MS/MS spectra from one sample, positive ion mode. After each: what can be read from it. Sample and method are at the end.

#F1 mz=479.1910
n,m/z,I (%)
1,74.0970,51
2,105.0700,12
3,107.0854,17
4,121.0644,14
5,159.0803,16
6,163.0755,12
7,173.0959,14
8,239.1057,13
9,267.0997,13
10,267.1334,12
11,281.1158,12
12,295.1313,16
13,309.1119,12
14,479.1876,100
Low-mass fragments fit 159.0803 C11H11O+, 107.0854 C8H11+, 105.0700 C8H9+, 74.0970 C4H12N+. RT = 6.7 min

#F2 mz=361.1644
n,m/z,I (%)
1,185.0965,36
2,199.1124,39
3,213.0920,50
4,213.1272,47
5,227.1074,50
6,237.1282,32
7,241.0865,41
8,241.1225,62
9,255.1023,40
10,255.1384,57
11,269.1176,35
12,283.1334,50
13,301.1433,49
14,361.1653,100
Likely formula C20H24O6 ([M+H]+, ion C20H25O6+). RT = 6.7 min.
Annotated peaks: 361.1653 C20H25O6+ (precursor) | 301.1433 C18H21O4+ | 283.1334 C18H19O3+ | 269.1176 C17H17O3+ | 255.1384 C17H19O2+ | 255.1023 C16H15O3+ | 241.1225 C16H17O2+ | 241.0865 C15H13O3+ | 237.1282 C17H17O+ | 227.1074 C15H15O2+ | 213.1272 C15H17O+ | 213.0920 C14H13O2+ | 199.1124 C14H15O+ | 185.0965 C13H13O+

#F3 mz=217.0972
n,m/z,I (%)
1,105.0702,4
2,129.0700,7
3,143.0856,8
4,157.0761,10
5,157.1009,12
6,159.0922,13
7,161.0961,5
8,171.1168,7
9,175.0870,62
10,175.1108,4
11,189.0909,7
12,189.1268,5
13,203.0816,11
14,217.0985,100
Likely formula C12H12N2O2 ([M+H]+, ion C12H13N2O2+). A better scan would help confirm this. RT = 6.7 min.
Annotated peaks: 217.0985 C12H13N2O2+ (precursor) | 203.0816 C11H11N2O2+ | 175.0870 C10H11N2O+ | 161.0961 C11H13O+ | 159.0922 C10H11N2+ | 157.0761 C10H9N2+ | 143.0856 C11H11+ | 129.0700 C10H9+ | 105.0702 C8H9+

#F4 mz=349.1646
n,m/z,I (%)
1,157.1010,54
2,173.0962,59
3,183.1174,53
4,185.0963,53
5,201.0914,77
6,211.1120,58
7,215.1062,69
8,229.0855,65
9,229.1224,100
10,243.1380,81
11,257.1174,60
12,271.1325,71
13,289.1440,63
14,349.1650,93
Likely formula C19H24O6 ([M+H]+, ion C19H25O6+). RT = 6.8 min.
Annotated peaks: 349.1650 C19H25O6+ (precursor) | 289.1440 C17H21O4+ | 271.1325 C17H19O3+ | 257.1174 C16H17O3+ | 243.1380 C16H19O2+ | 229.1224 C15H17O2+ | 229.0855 C14H13O3+ | 215.1062 C14H15O2+ | 211.1120 C15H15O+ | 201.0914 C13H13O2+ | 185.0963 C13H13O+ | 183.1174 C14H15+ | 173.0962 C12H13O+ | 157.1010 C12H13+

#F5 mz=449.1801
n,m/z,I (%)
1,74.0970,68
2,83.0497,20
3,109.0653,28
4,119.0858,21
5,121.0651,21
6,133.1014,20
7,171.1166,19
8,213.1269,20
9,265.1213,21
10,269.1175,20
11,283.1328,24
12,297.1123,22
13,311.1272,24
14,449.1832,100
Precursor loses C6H12O6 to 269.1175. Low-mass fragments fit 133.1014 C10H13+, 121.0651 C8H9O+, 119.0858 C9H11+, 109.0653 C7H9O+, 83.0497 C5H7O+, 74.0970 C4H12N+. RT = 6.7 min

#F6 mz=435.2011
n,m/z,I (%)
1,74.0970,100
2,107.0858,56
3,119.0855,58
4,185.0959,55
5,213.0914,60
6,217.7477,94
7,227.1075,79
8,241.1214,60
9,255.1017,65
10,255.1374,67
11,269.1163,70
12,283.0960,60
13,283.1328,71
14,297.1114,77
Ion formula probably C23H31O8+. RT = 6.7 min.
Annotated peaks: 283.1328 C18H19O3+ | 255.1017 C16H15O3+ | 227.1075 C15H15O2+ | 213.0914 C14H13O2+ | 185.0959 C13H13O+ | 119.0855 C9H11+ | 107.0858 C8H11+

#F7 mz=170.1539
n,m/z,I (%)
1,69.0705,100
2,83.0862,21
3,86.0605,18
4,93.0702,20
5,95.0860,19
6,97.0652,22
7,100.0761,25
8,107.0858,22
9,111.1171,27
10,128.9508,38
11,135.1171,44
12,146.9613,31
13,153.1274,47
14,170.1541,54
Likely formula C10H19NO ([M+H]+, ion C10H20NO+). RT = 6.7 min.
Annotated peaks: 170.1541 C10H20NO+ (precursor) | 153.1274 C10H17O+ | 135.1171 C10H15+ | 111.1171 C8H15+ | 107.0858 C8H11+ | 100.0761 C5H10NO+ | 97.0652 C6H9O+ | 95.0860 C7H11+ | 93.0702 C7H9+ | 86.0605 C4H8NO+ | 83.0862 C6H11+ | 69.0705 C5H9+

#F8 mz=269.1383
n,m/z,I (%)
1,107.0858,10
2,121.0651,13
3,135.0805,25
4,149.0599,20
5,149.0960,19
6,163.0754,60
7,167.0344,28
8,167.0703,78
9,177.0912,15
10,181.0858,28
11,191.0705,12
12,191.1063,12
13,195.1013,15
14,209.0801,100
Likely formula C14H20O5 ([M+H]+, ion C14H21O5+). RT = 6.7 min.
Annotated peaks: 195.1013 C11H15O3+ | 191.1063 C12H15O2+ | 191.0705 C11H11O3+ | 181.0858 C10H13O3+ | 177.0912 C11H13O2+ | 167.0703 C9H11O3+ | 167.0344 C8H7O4+ | 163.0754 C10H11O2+ | 149.0960 C10H13O+ | 149.0599 C9H9O2+ | 135.0805 C9H11O+ | 121.0651 C8H9O+ | 107.0858 C8H11+

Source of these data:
Source given for the study: environmental samples
Acquired on: Q Exactive HF
Preparation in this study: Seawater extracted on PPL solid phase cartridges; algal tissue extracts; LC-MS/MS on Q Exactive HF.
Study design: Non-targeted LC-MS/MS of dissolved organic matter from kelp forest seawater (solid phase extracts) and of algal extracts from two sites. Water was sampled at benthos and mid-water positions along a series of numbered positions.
Material: seawater dissolved organic matter
Water position: Benthos
Setting: kelp forest site 1
Extract: PPL solid phase extraction
Data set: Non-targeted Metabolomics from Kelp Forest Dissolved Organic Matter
